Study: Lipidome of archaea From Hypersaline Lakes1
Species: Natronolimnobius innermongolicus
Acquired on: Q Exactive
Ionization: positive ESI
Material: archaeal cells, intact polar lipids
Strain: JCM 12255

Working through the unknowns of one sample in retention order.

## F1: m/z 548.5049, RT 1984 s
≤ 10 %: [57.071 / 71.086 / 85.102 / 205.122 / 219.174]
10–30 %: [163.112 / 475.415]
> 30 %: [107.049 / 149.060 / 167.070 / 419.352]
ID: Likely Irganox 1076, CCCCCCCCCCCCCCCCCCOC(=O)CCc1cc(C(C)(C)C)c(O)c(C(C)(C)C)c1 or a close isomer (C35H62O3, [M+NH4]+). Class: Fatty Acyls.
Candidates for C35H62O3 [M+NH4]+, with the chance of each: Irganox 1076, CCCCCCCCCCCCCCCCCCOC(=O)CCc1cc(C(C)(C)C)c(O)c(C(C)(C)C)c1 73% | octadecyl 3-(2,3-ditert-butyl-4-hydroxyphenyl)propanoate, CCCCCCCCCCCCCCCCCCOC(=O)CCc1ccc(O)c(C(C)(C)C)c1C(C)(C)C 5% | something else 22%
Annotated peaks: m/z 57.071 C4H9+ | m/z 71.086 C5H11+ | m/z 85.102 C6H13+ | m/z 107.049 C7H7O+ | m/z 149.060 C9H9O2+ | m/z 163.112 C11H15O+ | m/z 167.070 C9H11O3+

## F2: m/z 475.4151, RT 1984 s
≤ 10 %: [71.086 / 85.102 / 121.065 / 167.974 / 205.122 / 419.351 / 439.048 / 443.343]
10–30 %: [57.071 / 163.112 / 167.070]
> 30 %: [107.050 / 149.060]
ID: Likely octadecyl 3-(3-tert-butyl-4-hydroxyphenyl)propanoate, CCCCCCCCCCCCCCCCCCOC(=O)CCc1ccc(O)c(C(C)(C)C)c1 or a close isomer (C31H54O3, [M+H]+). Class: Fatty Acyls.
Candidates for C31H54O3 [M+H]+, with the chance of each: octadecyl 3-(3-tert-butyl-4-hydroxyphenyl)propanoate, CCCCCCCCCCCCCCCCCCOC(=O)CCc1ccc(O)c(C(C)(C)C)c1 71% | tetradecyl 3-(3,5-ditert-butyl-4-hydroxyphenyl)propanoate, CCCCCCCCCCCCCCOC(=O)CCc1cc(C(C)(C)C)c(O)c(C(C)(C)C)c1 4% | something else 25%
Annotated peaks: m/z 57.071 C4H9+ | m/z 71.086 C5H11+ | m/z 85.102 C6H13+ | m/z 107.050 C7H7O+ | m/z 149.060 C9H9O2+ | m/z 167.070 C9H11O3+

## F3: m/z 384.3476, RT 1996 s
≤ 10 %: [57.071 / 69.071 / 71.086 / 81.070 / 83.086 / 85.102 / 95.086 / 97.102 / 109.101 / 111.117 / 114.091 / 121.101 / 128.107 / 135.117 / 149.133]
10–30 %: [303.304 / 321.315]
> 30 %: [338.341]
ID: Ion formula C23H46NO3+; adduct and structure open.

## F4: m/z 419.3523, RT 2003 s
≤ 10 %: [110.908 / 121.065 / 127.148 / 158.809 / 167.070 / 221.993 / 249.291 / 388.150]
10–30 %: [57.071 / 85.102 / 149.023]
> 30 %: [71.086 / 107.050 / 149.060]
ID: Likely formula C27H46O3 ([M+H]+, ion C27H47O3+). Class: Fatty Acyls.
Candidates for C27H46O3 [M+H]+, with the chance of each: octadecyl 3-(4-hydroxyphenyl)propanoate, CCCCCCCCCCCCCCCCCCOC(=O)CCc1ccc(O)cc1 29% | something else 71%
Annotated peaks: m/z 57.071 C4H9+ | m/z 71.086 C5H11+ | m/z 85.102 C6H13+ | m/z 107.050 C7H7O+ | m/z 127.148 C9H19+ | m/z 149.060 C9H9O2+

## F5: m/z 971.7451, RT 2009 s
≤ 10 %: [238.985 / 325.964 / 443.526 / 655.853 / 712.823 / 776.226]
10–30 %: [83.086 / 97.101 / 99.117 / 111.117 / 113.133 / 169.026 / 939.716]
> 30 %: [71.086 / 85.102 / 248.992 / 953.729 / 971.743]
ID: Fragments with one fitting formula: 169.026 C6H5N2O4+, 113.133 C8H17+, 111.117 C8H15+, 99.117 C7H15+, 97.101 C7H13+, 85.102 C6H13+, 83.086 C6H11+, 71.086 C5H11+.

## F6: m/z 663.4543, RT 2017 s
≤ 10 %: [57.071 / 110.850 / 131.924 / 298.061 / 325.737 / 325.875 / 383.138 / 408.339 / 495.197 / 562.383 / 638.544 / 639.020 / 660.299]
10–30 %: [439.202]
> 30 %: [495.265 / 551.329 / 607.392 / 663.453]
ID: Tentative composition C42H64O4P+. The call may need more than this one scan.

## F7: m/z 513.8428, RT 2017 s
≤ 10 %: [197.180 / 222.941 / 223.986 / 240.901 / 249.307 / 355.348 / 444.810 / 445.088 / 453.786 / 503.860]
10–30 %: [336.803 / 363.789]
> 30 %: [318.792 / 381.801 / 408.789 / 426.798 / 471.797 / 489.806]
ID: Reads as inorganic or metal-containing ion.

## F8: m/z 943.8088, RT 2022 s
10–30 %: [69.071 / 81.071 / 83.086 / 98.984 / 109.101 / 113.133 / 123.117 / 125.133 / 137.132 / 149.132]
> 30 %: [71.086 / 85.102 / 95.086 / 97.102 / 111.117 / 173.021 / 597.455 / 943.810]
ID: Fragments with one fitting formula: 125.133 C9H17+, 123.117 C9H15+, 113.133 C8H17+, 111.117 C8H15+, 109.101 C8H13+, 97.102 C7H13+, 95.086 C7H11+, 85.102 C6H13+, 83.086 C6H11+, 81.071 C6H9+, 71.086 C5H11+, 69.071 C5H9+.

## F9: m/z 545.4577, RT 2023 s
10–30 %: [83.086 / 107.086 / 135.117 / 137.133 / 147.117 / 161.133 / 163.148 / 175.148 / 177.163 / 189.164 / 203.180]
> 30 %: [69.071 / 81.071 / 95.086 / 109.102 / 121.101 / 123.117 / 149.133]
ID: Tentative composition C35H61O4+.
Annotated peaks: m/z 69.071 C5H9+ | m/z 81.071 C6H9+ | m/z 83.086 C6H11+ | m/z 95.086 C7H11+ | m/z 107.086 C8H11+ | m/z 109.102 C8H13+ | m/z 121.101 C9H13+ | m/z 123.117 C9H15+ | m/z 135.117 C10H15+ | m/z 137.133 C10H17+ | m/z 147.117 C11H15+ | m/z 149.133 C11H17+ | m/z 161.133 C12H17+ | m/z 163.148 C12H19+ | m/z 175.148 C13H19+ | m/z 189.164 C14H21+ | m/z 203.180 C15H23+

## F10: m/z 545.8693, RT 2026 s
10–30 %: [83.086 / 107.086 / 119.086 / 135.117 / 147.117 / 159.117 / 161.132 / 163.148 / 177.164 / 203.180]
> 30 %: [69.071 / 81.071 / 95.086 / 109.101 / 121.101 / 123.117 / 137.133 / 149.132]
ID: Fragments with one fitting formula: 159.117 C12H15+, 137.133 C10H17+, 135.117 C10H15+, 123.117 C9H15+, 121.101 C9H13+, 119.086 C9H11+, 109.101 C8H13+, 107.086 C8H11+, 95.086 C7H11+, 83.086 C6H11+, 81.071 C6H9+, 69.071 C5H9+.

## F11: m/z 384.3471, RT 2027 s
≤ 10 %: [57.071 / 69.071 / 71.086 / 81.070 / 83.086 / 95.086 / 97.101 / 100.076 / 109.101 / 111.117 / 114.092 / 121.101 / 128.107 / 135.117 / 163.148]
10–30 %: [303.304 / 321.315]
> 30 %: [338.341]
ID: Ion formula C23H46NO3+; adduct and structure open.

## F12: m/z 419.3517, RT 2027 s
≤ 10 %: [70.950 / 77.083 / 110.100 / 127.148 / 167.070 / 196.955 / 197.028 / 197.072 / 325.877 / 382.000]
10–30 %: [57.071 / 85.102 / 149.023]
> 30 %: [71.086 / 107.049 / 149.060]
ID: Likely formula C27H46O3 ([M+H]+, ion C27H47O3+). Class: Fatty Acyls.
Candidates for C27H46O3 [M+H]+, with the chance of each: octadecyl 3-(4-hydroxyphenyl)propanoate, CCCCCCCCCCCCCCCCCCOC(=O)CCc1ccc(O)cc1 29% | something else 71%
Annotated peaks: m/z 57.071 C4H9+ | m/z 71.086 C5H11+ | m/z 85.102 C6H13+ | m/z 107.049 C7H7O+ | m/z 127.148 C9H19+ | m/z 149.060 C9H9O2+

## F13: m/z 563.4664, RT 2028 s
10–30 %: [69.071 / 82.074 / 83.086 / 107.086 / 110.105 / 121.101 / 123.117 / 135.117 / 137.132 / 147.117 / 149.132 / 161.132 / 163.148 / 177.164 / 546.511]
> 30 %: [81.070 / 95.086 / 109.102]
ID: Formula candidates: C35H63O5+ (52% of fragment height). Top candidate: [M+H]+ of C35H62O5. Assuming C35H63O5+: assigned ions: 163.148 C12H19+, 161.132 C12H17+, 149.132 C11H17+, 147.117 C11H15+, 137.132 C10H17+, 135.117 C10H15+, 123.117 C9H15+, 121.101 C9H13+, 109.102 C8H13+, 107.086 C8H11+, 95.086 C7H11+, 83.086 C6H11+, 81.070 C6H9+, 69.071 C5H9+.

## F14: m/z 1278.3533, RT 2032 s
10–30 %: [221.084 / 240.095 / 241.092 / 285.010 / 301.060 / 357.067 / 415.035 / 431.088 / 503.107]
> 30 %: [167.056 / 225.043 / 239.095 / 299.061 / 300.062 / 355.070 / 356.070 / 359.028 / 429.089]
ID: Reads as siloxane background ion.

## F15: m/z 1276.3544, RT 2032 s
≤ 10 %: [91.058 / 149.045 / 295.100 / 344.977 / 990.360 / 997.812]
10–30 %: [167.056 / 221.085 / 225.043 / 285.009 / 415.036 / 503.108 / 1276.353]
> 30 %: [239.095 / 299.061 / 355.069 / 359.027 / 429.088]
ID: Reads as siloxane background ion.

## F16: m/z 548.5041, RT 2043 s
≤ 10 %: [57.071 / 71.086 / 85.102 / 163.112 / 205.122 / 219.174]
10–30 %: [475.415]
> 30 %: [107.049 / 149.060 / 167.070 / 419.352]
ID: Likely Irganox 1076, CCCCCCCCCCCCCCCCCCOC(=O)CCc1cc(C(C)(C)C)c(O)c(C(C)(C)C)c1 or a close isomer (C35H62O3, [M+NH4]+). Class: Fatty Acyls.
Candidates for C35H62O3 [M+NH4]+, with the chance of each: Irganox 1076, CCCCCCCCCCCCCCCCCCOC(=O)CCc1cc(C(C)(C)C)c(O)c(C(C)(C)C)c1 73% | octadecyl 3-(2,3-ditert-butyl-4-hydroxyphenyl)propanoate, CCCCCCCCCCCCCCCCCCOC(=O)CCc1ccc(O)c(C(C)(C)C)c1C(C)(C)C 5% | something else 22%
Annotated peaks: m/z 57.071 C4H9+ | m/z 71.086 C5H11+ | m/z 107.049 C7H7O+ | m/z 149.060 C9H9O2+ | m/z 163.112 C11H15O+ | m/z 167.070 C9H11O3+

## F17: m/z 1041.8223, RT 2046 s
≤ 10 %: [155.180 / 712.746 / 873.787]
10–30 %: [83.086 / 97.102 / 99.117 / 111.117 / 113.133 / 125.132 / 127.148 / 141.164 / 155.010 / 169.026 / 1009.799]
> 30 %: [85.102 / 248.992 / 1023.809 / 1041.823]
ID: Mass differences fit CH4O to 1009.799. Fragments with one fitting formula: 155.180 C11H23+, 113.133 C8H17+, 111.117 C8H15+, 99.117 C7H15+, 97.102 C7H13+, 85.102 C6H13+, 83.086 C6H11+.

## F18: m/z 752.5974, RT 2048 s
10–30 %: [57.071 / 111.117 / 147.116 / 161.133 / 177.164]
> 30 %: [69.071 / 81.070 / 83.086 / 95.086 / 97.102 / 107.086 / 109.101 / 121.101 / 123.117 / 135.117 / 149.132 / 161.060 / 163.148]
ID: Likely formula C51H74O3 ([M+NH4]+, ion C51H78NO3+).
Annotated peaks: m/z 57.071 C4H9+ | m/z 69.071 C5H9+ | m/z 81.070 C6H9+ | m/z 83.086 C6H11+ | m/z 95.086 C7H11+ | m/z 97.102 C7H13+ | m/z 107.086 C8H11+ | m/z 109.101 C8H13+ | m/z 111.117 C8H15+ | m/z 121.101 C9H13+ | m/z 123.117 C9H15+ | m/z 135.117 C10H15+ | m/z 149.132 C11H17+ | m/z 161.060 C10H9O2+ | m/z 161.133 C12H17+ | m/z 163.148 C12H19+

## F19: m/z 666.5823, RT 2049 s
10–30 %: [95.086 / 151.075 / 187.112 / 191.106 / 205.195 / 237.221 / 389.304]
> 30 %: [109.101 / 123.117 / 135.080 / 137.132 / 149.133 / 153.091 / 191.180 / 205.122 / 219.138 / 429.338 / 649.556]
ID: Likely formula C44H72O3 ([M+NH4]+, ion C44H76NO3+).
Candidates for C44H72O3 [M+NH4]+, with the chance of each: CCCCCCCCCCCCCCCC(=O)Oc1cc2c(c(C)c1C)OC(C)(CCC=C(C)CCC=C(C)CCC=C(C)C)CC2 (in silico) 9% | CCCCCCCCCCCCCCC(=O)Oc1c(C)c(C)c2c(c1C)CCC(C)(CCC=C(C)CCC=C(C)CCC=C(C)C)O2 (in silico) 4% | CCCCCCCCCCCCCCCC(=O)Oc1cc(C)c2c(c1C)CCC(C)(CCC=C(C)CCC=C(C)CCC=C(C)C)O2 (in silico) 3% | something else 84%
Annotated peaks: m/z 95.086 C7H11+ | m/z 109.101 C8H13+ | m/z 123.117 C9H15+ | m/z 135.080 C9H11O+ | m/z 149.133 C11H17+ | m/z 187.112 C13H15O+ | m/z 191.180 C14H23+ | m/z 219.138 C14H19O2+ | m/z 429.338 C28H45O3+ | m/z 649.556 C44H73O3+ (NH3 lost)

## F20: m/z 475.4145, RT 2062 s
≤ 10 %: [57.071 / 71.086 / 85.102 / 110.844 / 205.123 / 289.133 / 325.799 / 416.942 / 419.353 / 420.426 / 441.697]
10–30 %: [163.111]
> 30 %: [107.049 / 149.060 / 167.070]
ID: Likely octadecyl 3-(3-tert-butyl-4-hydroxyphenyl)propanoate, CCCCCCCCCCCCCCCCCCOC(=O)CCc1ccc(O)c(C(C)(C)C)c1 or a close isomer (C31H54O3, [M+H]+). Class: Fatty Acyls.
Candidates for C31H54O3 [M+H]+, with the chance of each: octadecyl 3-(3-tert-butyl-4-hydroxyphenyl)propanoate, CCCCCCCCCCCCCCCCCCOC(=O)CCc1ccc(O)c(C(C)(C)C)c1 71% | tetradecyl 3-(3,5-ditert-butyl-4-hydroxyphenyl)propanoate, CCCCCCCCCCCCCCOC(=O)CCc1cc(C(C)(C)C)c(O)c(C(C)(C)C)c1 4% | something else 25%
Annotated peaks: m/z 57.071 C4H9+ | m/z 71.086 C5H11+ | m/z 107.049 C7H7O+ | m/z 149.060 C9H9O2+ | m/z 167.070 C9H11O3+ | m/z 205.123 C13H17O2+

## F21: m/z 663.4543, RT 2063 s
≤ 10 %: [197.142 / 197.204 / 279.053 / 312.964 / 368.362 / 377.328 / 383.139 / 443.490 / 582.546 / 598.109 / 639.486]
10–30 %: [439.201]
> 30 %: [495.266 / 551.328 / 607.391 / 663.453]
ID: Tentative composition C42H64O4P+. The call may need more than this one scan.

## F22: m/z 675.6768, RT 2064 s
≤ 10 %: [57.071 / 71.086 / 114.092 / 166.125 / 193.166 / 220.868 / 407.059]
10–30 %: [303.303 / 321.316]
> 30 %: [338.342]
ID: Ion formula C44H87N2O2+; adduct and structure open.

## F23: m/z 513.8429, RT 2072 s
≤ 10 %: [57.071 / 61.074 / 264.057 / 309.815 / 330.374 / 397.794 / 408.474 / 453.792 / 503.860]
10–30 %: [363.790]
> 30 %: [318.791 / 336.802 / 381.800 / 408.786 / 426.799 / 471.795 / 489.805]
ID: Reads as inorganic or metal-containing ion.

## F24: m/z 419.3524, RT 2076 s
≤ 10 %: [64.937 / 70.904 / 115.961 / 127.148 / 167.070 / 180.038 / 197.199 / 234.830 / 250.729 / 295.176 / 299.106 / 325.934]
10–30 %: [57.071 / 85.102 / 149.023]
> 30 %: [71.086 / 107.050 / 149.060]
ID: Likely formula C27H46O3 ([M+H]+, ion C27H47O3+). Class: Fatty Acyls.
Candidates for C27H46O3 [M+H]+, with the chance of each: octadecyl 3-(4-hydroxyphenyl)propanoate, CCCCCCCCCCCCCCCCCCOC(=O)CCc1ccc(O)cc1 29% | something else 71%
Annotated peaks: m/z 57.071 C4H9+ | m/z 71.086 C5H11+ | m/z 85.102 C6H13+ | m/z 107.050 C7H7O+ | m/z 127.148 C9H19+ | m/z 149.060 C9H9O2+ | m/z 167.070 C9H11O3+

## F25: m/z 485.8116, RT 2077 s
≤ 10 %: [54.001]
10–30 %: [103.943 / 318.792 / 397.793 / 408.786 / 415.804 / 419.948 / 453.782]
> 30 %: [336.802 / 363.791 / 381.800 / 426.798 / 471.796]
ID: Reads as inorganic or metal-containing ion.
